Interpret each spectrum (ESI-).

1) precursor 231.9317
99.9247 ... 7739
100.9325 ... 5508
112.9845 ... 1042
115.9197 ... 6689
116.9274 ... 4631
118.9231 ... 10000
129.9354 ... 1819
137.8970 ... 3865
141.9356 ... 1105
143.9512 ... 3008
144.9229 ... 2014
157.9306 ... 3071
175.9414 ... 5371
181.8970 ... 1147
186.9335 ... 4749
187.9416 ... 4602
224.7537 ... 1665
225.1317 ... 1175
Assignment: Likely inorganic or metal-containing ion. Observed at 6.1 min. Energy setting: 30.

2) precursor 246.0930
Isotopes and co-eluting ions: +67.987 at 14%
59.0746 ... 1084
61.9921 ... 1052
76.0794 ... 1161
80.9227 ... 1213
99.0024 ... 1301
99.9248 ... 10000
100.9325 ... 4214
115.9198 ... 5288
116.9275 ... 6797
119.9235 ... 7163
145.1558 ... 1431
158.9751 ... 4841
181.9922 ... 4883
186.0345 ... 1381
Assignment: Probably not a sample metabolite as such: iron adduct ion, FeC10H22O3-. Observed at 6.2 min. Energy setting: 30.

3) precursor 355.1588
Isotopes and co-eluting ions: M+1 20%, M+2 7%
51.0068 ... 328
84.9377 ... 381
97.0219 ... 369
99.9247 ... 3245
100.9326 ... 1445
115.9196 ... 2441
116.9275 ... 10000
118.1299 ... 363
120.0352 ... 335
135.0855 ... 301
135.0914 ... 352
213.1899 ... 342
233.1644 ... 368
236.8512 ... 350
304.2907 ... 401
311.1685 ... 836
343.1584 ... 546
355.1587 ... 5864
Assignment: Probably not a sample metabolite as such: iron adduct ion, FeC17H31O4-. Observed at 6.2 min. Energy setting: 30.

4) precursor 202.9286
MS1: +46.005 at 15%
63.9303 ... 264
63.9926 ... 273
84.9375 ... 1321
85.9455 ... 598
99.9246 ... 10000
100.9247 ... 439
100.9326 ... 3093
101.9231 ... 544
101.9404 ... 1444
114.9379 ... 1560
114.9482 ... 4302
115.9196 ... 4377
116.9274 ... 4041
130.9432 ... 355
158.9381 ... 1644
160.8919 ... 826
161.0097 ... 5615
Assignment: Likely inorganic or metal-containing ion. Observed at 6.2 min. Energy setting: 30.

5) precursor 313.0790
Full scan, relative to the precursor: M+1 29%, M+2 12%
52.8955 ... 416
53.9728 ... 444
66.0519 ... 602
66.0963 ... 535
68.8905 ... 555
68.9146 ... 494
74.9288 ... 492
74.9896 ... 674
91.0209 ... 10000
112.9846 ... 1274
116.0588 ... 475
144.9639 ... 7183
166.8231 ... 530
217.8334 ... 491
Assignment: Tentative formulas, best first: C12H17N4O2S2- (57% of fragment height). Observed at 6.2 min. Energy setting: 30.

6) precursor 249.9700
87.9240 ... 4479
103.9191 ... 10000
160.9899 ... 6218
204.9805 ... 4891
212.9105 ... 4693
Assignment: Likely inorganic or metal-containing ion. The spectrum may be mixed. Observed at 6.2 min. Energy setting: 30.

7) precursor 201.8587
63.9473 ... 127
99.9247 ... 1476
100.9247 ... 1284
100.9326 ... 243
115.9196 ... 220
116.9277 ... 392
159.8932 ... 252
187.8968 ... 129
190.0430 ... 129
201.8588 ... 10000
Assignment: Likely inorganic or metal-containing ion. Observed at 6.2 min. Energy setting: 30.

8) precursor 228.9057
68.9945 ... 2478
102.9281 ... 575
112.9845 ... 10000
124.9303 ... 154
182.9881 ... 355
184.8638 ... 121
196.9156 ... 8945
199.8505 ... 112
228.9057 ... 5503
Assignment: Likely inorganic or metal-containing ion. Observed at 6.2 min. Energy setting: 30.

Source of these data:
Mass spectrometer: Thermo Q Exactive HF-X Orbitrap
This injection: run type: pooled QC; method: reversed phase C30, polarity switching; sec fraction: QC Pool; chromatography: Reversed phase; Thermo Accucore C30 (150 x 2.1 mm, 2.6 µm); material: Blood (plasma); sample source: Plasma VLDL Fraction
Title: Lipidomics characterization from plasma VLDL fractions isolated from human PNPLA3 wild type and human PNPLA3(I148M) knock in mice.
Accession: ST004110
